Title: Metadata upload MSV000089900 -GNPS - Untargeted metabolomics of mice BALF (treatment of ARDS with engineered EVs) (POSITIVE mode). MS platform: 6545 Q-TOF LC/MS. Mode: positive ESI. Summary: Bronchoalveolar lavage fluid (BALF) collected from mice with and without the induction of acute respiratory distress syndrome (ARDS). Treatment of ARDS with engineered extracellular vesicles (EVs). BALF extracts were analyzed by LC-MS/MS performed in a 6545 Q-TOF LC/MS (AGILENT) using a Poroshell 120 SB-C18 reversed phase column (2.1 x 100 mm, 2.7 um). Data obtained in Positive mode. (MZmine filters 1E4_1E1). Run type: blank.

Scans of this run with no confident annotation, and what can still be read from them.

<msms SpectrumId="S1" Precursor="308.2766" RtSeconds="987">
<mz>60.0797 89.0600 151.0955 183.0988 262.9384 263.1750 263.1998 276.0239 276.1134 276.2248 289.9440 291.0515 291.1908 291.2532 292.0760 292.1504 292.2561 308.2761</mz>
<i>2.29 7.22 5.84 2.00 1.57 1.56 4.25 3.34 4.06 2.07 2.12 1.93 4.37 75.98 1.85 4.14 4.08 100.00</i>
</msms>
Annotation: Likely formula C16H34O4 ([M+NH4]+, ion C16H38NO4+). A better scan would help confirm this.
Peak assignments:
308.2761 C16H38NO4+ (precursor)
291.2532 C16H35O4+
151.0955 C6H15O4+
Chance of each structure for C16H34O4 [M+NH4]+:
2-[2-(2-decoxyethoxy)ethoxy]ethanol, CCCCCCCCCCOCCOCCOCCO: 0.34
something else: 0.66

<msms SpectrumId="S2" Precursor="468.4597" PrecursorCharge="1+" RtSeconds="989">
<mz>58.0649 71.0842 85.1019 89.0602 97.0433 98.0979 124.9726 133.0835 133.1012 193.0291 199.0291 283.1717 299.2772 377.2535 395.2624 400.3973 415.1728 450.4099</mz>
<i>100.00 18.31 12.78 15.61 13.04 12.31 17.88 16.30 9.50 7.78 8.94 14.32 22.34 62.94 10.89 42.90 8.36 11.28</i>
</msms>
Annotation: Mass differences fit C5H8 to 400.3973.

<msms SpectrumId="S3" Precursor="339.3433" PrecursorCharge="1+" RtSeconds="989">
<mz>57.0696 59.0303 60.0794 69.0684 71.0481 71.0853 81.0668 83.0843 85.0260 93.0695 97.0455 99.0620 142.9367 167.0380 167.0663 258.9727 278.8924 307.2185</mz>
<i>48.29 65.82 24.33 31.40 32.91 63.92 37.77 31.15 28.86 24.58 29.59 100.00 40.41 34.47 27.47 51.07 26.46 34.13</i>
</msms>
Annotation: Unassigned.

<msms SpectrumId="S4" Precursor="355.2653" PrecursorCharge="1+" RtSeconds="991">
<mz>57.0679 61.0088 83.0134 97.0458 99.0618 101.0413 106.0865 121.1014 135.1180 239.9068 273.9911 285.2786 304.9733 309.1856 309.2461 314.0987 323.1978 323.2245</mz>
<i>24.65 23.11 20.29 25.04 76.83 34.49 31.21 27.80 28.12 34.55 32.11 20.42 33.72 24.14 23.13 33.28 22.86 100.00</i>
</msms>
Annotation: Not annotated.

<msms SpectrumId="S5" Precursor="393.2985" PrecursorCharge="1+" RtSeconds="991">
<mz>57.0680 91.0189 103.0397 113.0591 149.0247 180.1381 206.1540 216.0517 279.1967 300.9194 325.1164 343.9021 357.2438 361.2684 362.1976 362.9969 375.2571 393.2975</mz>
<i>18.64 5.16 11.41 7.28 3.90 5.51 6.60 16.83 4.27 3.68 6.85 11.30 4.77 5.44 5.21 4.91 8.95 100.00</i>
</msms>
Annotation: Mass differences fit CH4O to 361.2684.

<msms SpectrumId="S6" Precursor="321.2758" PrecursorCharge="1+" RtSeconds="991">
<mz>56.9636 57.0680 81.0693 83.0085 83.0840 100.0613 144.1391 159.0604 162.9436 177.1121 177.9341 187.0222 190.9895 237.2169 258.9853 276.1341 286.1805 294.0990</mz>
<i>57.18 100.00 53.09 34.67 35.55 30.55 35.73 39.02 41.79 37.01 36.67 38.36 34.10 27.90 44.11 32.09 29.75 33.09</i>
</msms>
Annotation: Unknown.

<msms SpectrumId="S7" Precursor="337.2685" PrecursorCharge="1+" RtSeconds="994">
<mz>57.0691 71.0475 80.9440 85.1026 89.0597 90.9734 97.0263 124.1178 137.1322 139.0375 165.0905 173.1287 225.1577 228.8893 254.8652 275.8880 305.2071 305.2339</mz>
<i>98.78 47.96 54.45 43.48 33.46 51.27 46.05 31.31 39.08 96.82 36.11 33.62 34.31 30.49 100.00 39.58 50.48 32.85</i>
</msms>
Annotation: No annotation.

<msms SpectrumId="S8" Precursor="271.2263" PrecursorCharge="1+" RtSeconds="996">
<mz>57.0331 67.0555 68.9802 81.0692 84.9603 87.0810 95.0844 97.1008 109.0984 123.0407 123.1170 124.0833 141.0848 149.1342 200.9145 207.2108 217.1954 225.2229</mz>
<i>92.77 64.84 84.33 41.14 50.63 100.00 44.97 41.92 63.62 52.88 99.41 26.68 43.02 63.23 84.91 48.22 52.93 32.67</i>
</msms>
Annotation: Ion formula probably C16H31O3+.
Peak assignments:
225.2229 C15H29O+
217.1954 C16H25+
207.2108 C15H27+
149.1342 C11H17+
123.1170 C9H15+
97.1008 C7H13+
95.0844 C7H11+
87.0810 C5H11O+
81.0692 C6H9+
67.0555 C5H7+
57.0331 C3H5O+

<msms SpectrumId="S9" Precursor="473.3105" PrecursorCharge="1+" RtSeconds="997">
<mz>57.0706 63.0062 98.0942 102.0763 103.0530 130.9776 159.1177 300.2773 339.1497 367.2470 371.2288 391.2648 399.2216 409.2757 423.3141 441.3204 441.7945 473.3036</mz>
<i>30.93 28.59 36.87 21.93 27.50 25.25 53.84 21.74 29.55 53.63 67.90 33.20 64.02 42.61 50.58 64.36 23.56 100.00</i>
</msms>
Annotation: No annotation.

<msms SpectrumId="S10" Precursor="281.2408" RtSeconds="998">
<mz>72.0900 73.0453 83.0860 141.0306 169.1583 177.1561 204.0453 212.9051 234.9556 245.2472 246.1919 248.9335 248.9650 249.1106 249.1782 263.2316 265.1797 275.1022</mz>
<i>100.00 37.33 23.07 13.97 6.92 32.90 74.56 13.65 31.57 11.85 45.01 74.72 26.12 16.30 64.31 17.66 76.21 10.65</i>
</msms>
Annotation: Mass differences fit H2O to 263.2316.

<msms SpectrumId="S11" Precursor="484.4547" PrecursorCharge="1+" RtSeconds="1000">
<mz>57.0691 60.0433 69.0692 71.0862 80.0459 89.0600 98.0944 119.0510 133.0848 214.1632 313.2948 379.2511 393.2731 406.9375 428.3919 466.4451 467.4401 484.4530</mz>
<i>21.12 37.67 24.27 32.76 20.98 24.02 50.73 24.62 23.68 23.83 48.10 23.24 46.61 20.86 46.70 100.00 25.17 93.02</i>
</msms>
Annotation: Mass differences fit H2O to 466.4451, C4H8 to 428.3919.

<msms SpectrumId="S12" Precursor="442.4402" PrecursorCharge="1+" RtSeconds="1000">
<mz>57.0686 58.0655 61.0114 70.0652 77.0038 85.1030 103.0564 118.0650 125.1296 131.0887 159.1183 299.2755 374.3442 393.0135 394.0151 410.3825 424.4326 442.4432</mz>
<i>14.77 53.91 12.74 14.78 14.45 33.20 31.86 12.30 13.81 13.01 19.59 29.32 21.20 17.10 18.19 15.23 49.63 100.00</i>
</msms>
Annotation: Not annotated.

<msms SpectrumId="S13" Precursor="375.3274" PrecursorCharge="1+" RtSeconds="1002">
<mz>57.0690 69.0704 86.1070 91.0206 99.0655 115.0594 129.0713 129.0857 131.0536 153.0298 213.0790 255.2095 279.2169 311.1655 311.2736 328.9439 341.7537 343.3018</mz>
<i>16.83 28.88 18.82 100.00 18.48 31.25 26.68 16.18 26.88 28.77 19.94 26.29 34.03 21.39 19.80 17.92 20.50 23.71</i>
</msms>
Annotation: Mass differences fit CH4O to 343.3018.

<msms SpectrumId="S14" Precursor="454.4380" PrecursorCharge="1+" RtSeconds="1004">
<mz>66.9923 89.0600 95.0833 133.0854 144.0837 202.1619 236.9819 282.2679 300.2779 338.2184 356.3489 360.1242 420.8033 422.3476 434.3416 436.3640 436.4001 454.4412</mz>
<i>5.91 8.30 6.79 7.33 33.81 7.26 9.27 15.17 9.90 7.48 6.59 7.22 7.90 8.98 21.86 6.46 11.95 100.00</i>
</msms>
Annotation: No confident match or formula.

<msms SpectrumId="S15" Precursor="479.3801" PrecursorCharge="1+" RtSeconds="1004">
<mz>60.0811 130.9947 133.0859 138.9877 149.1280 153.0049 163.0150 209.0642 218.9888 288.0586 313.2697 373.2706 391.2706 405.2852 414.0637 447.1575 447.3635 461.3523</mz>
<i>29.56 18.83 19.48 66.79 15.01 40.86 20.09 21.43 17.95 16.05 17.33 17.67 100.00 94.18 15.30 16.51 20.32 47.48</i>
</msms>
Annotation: Unassigned.

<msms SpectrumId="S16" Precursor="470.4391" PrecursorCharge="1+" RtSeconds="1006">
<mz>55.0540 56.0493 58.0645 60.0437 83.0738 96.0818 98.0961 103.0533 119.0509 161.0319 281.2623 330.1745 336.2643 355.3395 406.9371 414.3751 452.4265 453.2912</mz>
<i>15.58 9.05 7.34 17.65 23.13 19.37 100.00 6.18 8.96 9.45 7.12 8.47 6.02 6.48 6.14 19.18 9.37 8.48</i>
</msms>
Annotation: Candidate ion formulas, none certain: C32H56NO+ (73% of fragment height). If right, neutral C32H55NO, [M+H]+. If C32H56NO+: peaks explained: 452.4265 C32H54N+, 414.3751 C28H48NO+, 355.3395 C26H43+, 119.0509 C8H7O+, 103.0533 C8H7+, 98.0961 C6H12N+, 96.0818 C6H10N+, 60.0437 C2H6NO+, 58.0645 C3H8N+, 56.0493 C3H6N+, 55.0540 C4H7+. Mass differences fit C4H8 to 414.3751.

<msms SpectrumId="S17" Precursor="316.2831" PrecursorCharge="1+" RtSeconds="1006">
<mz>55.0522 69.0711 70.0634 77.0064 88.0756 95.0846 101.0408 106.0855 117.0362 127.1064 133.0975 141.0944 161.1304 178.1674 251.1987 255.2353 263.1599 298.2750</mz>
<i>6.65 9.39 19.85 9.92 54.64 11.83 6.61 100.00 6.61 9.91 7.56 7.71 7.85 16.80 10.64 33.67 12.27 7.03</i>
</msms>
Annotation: Likely formula C18H37NO3 ([M+H]+, ion C18H38NO3+). Class: Fatty Acyls.
Peak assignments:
298.2750 C18H36NO2+
106.0855 C4H12NO2+
95.0846 C7H11+
88.0756 C4H10NO+
70.0634 C4H8N+
69.0711 C5H9+
Chance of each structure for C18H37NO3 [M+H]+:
N,N-bis(2-hydroxyethyl)tetradecanamide, CCCCCCCCCCCCCC(=O)N(CCO)CCO: 0.43
something else: 0.57

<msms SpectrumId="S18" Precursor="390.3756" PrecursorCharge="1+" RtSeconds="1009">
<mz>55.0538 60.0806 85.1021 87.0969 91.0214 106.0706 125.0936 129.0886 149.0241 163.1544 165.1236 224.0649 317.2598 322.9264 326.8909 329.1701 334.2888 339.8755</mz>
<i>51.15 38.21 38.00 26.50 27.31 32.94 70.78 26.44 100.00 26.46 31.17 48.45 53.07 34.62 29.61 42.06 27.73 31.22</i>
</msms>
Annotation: No confident match or formula.

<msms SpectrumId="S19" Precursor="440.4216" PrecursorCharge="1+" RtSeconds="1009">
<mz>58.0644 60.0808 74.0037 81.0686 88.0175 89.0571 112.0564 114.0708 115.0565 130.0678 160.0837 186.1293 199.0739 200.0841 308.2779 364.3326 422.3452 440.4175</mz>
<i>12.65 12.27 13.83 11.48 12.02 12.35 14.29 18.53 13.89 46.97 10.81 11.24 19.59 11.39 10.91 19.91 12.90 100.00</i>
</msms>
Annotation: No confident match or formula.

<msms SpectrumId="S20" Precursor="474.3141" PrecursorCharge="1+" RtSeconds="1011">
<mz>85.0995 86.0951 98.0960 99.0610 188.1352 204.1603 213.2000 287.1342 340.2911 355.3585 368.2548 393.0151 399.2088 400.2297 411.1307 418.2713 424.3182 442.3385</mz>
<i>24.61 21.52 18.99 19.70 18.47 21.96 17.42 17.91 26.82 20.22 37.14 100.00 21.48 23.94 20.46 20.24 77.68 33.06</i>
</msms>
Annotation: No confident match or formula.

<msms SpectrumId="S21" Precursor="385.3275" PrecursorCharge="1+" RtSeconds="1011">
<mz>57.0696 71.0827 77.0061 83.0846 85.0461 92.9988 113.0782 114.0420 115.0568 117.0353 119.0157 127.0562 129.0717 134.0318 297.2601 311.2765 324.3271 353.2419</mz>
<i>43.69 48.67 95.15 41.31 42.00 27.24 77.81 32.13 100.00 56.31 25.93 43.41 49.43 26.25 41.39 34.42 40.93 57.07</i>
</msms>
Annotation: No annotation.

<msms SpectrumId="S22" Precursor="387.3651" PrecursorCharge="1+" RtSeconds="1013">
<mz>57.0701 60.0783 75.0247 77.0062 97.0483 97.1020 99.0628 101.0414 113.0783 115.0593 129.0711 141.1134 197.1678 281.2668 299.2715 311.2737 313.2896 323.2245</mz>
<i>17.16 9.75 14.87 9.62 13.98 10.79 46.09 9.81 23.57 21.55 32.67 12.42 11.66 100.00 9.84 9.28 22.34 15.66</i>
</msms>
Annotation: Not annotated.

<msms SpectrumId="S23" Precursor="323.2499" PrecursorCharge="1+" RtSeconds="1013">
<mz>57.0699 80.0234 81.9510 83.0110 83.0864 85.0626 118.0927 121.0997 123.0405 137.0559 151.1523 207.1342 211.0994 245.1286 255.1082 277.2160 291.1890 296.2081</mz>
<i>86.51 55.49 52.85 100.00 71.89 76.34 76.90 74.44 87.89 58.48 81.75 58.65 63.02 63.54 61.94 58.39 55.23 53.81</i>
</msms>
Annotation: No annotation.

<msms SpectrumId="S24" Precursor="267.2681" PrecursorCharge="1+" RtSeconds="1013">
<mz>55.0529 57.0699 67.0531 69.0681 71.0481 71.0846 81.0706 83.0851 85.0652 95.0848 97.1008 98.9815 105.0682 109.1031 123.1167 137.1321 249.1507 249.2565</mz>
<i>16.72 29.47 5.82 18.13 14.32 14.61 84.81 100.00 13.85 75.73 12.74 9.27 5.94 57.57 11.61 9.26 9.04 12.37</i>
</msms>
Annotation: Composition C18H35O+; not identified further. Class: Fatty Acyls.
Peak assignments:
249.2565 C18H33+
137.1321 C10H17+
123.1167 C9H15+
97.1008 C7H13+
95.0848 C7H11+
85.0652 C5H9O+
83.0851 C6H11+
81.0706 C6H9+
71.0846 C5H11+
71.0481 C4H7O+
69.0681 C5H9+
67.0531 C5H7+
57.0699 C4H9+
55.0529 C4H7+

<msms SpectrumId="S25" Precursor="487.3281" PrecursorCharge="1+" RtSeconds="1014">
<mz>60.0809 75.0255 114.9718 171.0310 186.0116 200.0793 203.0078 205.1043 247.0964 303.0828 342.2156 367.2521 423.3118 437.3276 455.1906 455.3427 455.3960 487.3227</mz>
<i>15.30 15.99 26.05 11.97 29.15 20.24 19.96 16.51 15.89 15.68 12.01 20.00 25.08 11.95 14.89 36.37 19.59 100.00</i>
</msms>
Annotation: Mass differences fit CH2O2 + H2O to 423.3118.
